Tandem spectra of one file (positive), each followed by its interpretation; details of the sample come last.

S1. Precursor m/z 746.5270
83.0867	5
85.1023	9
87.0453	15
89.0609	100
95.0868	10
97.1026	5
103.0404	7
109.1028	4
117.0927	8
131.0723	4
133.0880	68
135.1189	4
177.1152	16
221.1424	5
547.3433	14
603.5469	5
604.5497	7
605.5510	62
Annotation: Tentative composition C36H76NO14+. This spectrum alone may not be enough to confirm it. Elutes at 10.8 min.

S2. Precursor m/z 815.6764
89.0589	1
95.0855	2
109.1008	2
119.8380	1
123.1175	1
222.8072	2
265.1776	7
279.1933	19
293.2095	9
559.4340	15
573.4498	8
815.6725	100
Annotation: Low-mass fragments fit 123.1175 C9H15+, 109.1008 C8H13+, 95.0855 C7H11+. Elutes at 11.5 min.

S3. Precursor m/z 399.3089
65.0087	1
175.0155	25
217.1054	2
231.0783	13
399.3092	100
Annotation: The ion is C21H44NaO5+. This ion alone may not settle the call. Elutes at 11.4 min.

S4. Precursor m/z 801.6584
89.0595	2
89.0760	1
95.0851	3	C7H11+
109.1007	2	C8H13+
123.1168	1	C9H15+
133.0861	1
251.1614	4	C13H24NaO3+
265.1773	13	C14H26NaO3+
265.2075	1
279.1934	9	C15H28NaO3+
353.2680	1	C21H37O4+
531.4075	4
537.4880	1	C34H65O4+
545.4196	11	C32H58NaO5+
559.4356	7	C33H60NaO5+
573.4502	2	C34H62NaO5+
633.4528	2
801.6563	100	precursor
Annotation: Tentative composition C48H90NaO7+. Elutes at 11.8 min.

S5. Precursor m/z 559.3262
73.0282	4	C3H5O2+
73.0648	3	C4H9O+
85.1010	5	C6H13+
87.0441	7	C4H7O2+
89.0596	55
90.0632	7
123.1166	3	C9H15+
133.0858	28
133.0969	4
134.0892	7
177.1122	6
195.0991	12	C9H16NaO3+
358.1615	5
365.2323	12	C21H33O5+ (C9H15NaO3 lost)
387.2145	61	C21H32NaO5+ (C9H16O3 lost)
400.2074	5
527.3529	6
559.3234	100	precursor
Annotation: Tentative composition C30H48NaO8+. Elutes at 10.7 min.

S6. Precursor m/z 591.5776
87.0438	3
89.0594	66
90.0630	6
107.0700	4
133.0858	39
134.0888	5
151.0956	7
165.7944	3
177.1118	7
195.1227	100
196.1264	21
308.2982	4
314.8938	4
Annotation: Low-mass fragments fit 133.0858 C6H13O3+, 89.0594 C4H9O2+. Elutes at 11.7 min.

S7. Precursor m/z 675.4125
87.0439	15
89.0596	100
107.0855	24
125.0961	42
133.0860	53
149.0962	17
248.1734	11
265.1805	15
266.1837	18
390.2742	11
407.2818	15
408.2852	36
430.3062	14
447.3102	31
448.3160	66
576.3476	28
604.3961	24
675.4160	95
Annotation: Low-mass fragments fit 149.0962 C10H13O+, 133.0860 C6H13O3+, 125.0961 C8H13O+, 107.0855 C8H11+, 89.0596 C4H9O2+, 87.0439 C4H7O2+. Elutes at 11.2 min.

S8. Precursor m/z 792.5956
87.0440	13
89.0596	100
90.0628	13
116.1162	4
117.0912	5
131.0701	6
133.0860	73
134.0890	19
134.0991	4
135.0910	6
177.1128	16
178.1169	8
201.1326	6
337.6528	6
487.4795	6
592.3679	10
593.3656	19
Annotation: Tentative composition C39H84NO14+. The selected precursor is its M+2 isotope peak. Elutes at 11.8 min.

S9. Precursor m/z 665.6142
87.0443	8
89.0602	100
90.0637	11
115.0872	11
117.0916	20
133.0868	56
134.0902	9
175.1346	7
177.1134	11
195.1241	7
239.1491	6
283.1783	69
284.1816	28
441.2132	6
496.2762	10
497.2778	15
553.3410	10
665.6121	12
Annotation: Low-mass fragments fit 117.0916 C6H13O2+, 115.0872 C5H11N2O+, 89.0602 C4H9O2+, 87.0443 C4H7O2+. Elutes at 11.7 min.

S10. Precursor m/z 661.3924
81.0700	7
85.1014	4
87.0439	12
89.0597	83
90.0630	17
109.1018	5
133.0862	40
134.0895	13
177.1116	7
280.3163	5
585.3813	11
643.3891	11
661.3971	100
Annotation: Low-mass fragments fit 133.0862 C6H13O3+, 109.1018 C8H13+, 89.0597 C4H9O2+, 87.0439 C4H7O2+, 81.0700 C6H9+. Elutes at 10.9 min.

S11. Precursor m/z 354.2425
69.0699	30	C5H9+
93.0700	31	C7H9+
107.0856	29	C8H11+
119.0857	41	C9H11+
121.1013	32	C9H13+
132.0445	43	C8H6NO+
133.1013	54	C10H13+
147.1171	84	C11H15+
150.0552	29	C8H8NO2+
160.0762	63	C10H10NO+ (C13H22O lost)
161.1329	44	C12H17+ (C11H15NO2 lost)
163.1484	60	C12H19+ (C11H13NO2 lost)
175.1487	55	C13H19+ (C10H13NO2 lost)
189.1644	30	C14H21+ (C9H11NO2 lost)
217.1959	100	C16H25+ (C7H7NO2 lost)
242.1187	24
256.1341	40	C16H18NO2+ (C7H14 lost)
354.2448	42	precursor
Annotation: C23H32NO2+; most likely C23H31NO2 as [M+H]+. No structure assigned. Elutes at 11.2 min.

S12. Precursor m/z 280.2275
57.0699	8	C4H9+
69.0697	14	C5H9+
81.0698	10	C6H9+ (C11H21NO2 lost)
95.0858	11	C7H11+ (C10H19NO2 lost)
107.0855	17	C8H11+ (C9H19NO2 lost)
108.0804	11	C7H10N+ (C10H20O2 lost)
121.1010	13	C9H13+ (C8H17NO2 lost)
136.1120	29	C9H14N+ (C8H16O2 lost)
150.1280	29	C10H16N+ (C7H14O2 lost)
163.1487	10	C12H19+ (C5H11NO2 lost)
164.1438	22	C11H18N+ (C6H12O2 lost)
178.1593	13	C12H20N+ (C5H10O2 lost)
179.1678	11
192.1750	21	C13H22N+ (C4H8O2 lost)
220.0608	19
222.1489	10	C13H20NO2+ (C4H10 lost)
238.1812	25	C14H24NO2+ (C3H6 lost)
280.2284	100	precursor
Annotation: Tentative composition C17H30NO2+. Elutes at 11.2 min.

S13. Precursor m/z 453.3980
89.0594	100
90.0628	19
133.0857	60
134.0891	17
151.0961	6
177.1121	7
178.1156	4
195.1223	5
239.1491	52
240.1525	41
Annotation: Low-mass fragments fit 133.0857 C6H13O3+, 89.0594 C4H9O2+. Elutes at 11.6 min.

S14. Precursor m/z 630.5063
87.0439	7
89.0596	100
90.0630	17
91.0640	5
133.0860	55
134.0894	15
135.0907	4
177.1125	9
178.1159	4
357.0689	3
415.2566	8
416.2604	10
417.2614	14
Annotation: Tentatively CCCCCCCCCCCCCCOCCOCCOCCOCCOCCOCCOCCOCCOCCO or a related isomer (C32H66O10, [M+NH4]+). The selected precursor is its M+2 isotope peak. Elutes at 11.6 min.

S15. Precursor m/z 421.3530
89.0597	72
133.0860	33
151.0965	3
171.1380	100	C10H19O2+
172.1415	78
177.1123	4
195.1227	3
239.1491	16	C10H23O6+ (C13H26 lost)
Annotation: C23H49O6+; most likely C23H48O6 as [M+H]+. No structure assigned. Elutes at 11.1 min.
Candidates for C23H48O6 [M+H]+, with the chance of each: 2-[2-[2-[2-(2-tridecoxyethoxy)ethoxy]ethoxy]ethoxy]ethanol, CCCCCCCCCCCCCOCCOCCOCCOCCOCCO: 26%; none of these: 74%

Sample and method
Sample origin: Burkholderia
Instrument: Orbitrap ID-X
Study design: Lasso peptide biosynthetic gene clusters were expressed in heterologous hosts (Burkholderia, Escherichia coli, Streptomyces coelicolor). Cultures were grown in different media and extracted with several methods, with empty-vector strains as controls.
Method: Orbitrap ID-X LC-MS/MS
Medium: 2S4G
Extract: butanol
Data set: Non-targeted LC-MS/MS of culture extract of heterologous lasso peptide production strains
